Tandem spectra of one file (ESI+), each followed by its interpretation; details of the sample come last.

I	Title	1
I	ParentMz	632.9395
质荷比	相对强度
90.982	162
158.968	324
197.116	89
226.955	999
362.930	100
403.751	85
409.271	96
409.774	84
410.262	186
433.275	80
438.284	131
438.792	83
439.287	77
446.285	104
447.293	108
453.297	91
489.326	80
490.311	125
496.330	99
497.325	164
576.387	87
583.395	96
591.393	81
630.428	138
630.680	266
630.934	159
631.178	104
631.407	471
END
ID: Likely inorganic or metal-containing ion. This scan alone may not settle the call. Estimated probability 0.55. Eluted at 707 s.

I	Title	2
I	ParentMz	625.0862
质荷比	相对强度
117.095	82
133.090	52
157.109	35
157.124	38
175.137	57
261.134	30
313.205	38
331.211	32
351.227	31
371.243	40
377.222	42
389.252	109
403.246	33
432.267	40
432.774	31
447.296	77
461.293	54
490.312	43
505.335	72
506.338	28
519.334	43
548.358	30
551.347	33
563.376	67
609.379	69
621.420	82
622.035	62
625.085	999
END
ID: By mass alone: 157.124 C9H17O2+, 157.109 C6H13N4O+. Eluted at 562 s.

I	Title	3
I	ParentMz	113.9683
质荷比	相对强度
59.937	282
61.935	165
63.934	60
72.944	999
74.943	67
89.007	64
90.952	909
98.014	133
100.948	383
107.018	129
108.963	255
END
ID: Likely inorganic or metal-containing ion. Estimated probability 0.80. Eluted at 744 s.

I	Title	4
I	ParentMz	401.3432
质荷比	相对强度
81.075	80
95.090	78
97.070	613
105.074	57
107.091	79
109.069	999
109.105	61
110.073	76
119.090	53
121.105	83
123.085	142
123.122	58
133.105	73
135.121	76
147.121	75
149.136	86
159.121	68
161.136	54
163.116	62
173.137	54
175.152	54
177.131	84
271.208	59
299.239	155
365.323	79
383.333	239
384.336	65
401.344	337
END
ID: C27H45O2+; most likely C27H44O2 as [M+H]+. No structure assigned. Much of the strong signal is not assigned to this ion. Eluted at 482 s.

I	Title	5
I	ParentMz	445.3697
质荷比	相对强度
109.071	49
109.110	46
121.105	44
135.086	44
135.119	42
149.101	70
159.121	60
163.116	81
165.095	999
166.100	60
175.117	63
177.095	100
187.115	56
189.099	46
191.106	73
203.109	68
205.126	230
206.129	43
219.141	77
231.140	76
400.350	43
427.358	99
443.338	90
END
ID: Ion formula probably C29H49O3+. This scan alone may not settle the call. Much of the strong signal is not assigned to this ion. Eluted at 488 s.

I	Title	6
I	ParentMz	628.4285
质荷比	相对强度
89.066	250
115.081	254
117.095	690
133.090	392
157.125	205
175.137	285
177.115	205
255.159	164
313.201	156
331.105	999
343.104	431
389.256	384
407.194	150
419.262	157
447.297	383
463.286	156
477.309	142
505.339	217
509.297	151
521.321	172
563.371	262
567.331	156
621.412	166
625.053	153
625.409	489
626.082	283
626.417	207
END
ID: Likely siloxane background ion. This scan alone may not settle the call. Estimated probability 0.93. Eluted at 531 s.

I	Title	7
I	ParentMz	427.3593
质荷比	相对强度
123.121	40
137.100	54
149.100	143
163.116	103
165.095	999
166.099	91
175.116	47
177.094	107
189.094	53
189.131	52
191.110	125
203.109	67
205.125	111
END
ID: Ion formula probably C29H47O2+. This scan alone may not settle the call. Much of the strong signal is not assigned to this ion. Eluted at 488 s.

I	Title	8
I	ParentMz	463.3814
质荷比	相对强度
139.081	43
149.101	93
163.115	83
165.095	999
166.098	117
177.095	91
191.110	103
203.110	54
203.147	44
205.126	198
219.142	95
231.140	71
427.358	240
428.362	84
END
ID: The ion is C29H51O4+. This scan alone may not settle the call. Much of the strong signal is not assigned to this ion. Eluted at 488 s.

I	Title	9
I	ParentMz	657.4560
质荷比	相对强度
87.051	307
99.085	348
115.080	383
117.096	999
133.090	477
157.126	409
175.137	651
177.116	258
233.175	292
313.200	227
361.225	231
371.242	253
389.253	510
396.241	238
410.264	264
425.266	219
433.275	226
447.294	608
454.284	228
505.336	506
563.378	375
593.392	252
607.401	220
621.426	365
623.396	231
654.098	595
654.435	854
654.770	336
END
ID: Ion formula probably C34H66NaO10+. The call may need more than this one scan. Much of the strong signal is not assigned to this ion. Eluted at 568 s.

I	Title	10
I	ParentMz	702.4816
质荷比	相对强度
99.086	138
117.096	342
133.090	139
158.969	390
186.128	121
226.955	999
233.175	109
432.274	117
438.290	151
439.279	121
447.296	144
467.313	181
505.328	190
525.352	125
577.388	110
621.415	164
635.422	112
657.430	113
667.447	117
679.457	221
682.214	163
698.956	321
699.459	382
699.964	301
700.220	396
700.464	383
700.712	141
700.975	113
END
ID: Mass differences fit H2O + NH3 to 667.447. Eluted at 705 s.

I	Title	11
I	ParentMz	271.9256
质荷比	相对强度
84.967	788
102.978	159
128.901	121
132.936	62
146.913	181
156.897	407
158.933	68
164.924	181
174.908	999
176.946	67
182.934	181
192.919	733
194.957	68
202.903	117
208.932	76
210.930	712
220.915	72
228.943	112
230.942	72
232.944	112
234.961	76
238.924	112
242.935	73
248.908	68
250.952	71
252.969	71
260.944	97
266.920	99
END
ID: Likely inorganic or metal-containing ion. Estimated probability 0.80. Eluted at 751 s.

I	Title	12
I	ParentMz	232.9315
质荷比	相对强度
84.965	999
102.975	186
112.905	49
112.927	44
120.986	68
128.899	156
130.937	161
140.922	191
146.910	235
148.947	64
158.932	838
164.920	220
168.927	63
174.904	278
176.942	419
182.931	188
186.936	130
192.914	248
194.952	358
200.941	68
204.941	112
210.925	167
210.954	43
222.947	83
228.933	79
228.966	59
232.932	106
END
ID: Likely inorganic or metal-containing ion. Estimated probability 0.80. Eluted at 748 s.

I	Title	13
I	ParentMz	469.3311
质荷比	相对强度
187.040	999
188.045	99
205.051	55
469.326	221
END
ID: Ion formula probably C28H46NaO4+. This ion alone may not settle the call. Eluted at 494 s.

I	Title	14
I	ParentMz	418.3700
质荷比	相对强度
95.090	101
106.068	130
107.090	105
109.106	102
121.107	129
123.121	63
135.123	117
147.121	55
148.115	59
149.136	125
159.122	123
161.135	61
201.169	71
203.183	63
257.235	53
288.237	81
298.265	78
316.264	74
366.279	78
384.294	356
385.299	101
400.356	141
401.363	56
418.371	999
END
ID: Ion formula probably C27H48NO2+. Much of the strong signal is not assigned to this ion. Eluted at 484 s.

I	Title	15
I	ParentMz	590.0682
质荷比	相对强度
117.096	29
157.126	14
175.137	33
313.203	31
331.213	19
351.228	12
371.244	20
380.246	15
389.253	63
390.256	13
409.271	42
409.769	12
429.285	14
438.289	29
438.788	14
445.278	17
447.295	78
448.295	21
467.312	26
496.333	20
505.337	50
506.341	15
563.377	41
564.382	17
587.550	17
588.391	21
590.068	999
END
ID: Likely inorganic or metal-containing ion. This scan alone may not settle the call. Estimated probability 0.75. Eluted at 599 s.

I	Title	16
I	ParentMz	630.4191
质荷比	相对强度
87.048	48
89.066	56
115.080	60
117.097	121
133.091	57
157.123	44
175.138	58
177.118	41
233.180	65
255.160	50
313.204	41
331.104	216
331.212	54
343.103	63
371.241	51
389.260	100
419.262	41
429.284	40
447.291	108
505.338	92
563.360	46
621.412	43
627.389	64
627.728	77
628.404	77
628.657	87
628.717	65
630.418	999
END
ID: Likely siloxane background ion. This scan alone may not settle the call. Estimated probability 0.93. Eluted at 531 s.

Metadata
Source: Mus musculus
MS platform: impact
Latitude and longitude as deposited: 32.84 N, 117.26 W
Infection phase: post
Treatment: Trypanosoma cruzi infection (CL+Luc)
Time: day 35 post-infection
Extract: 50% methanol
Material: feces
Health: Chagas disease (infected)
Method: LC-MS C18 positive ESI, maXis Impact
MassIVE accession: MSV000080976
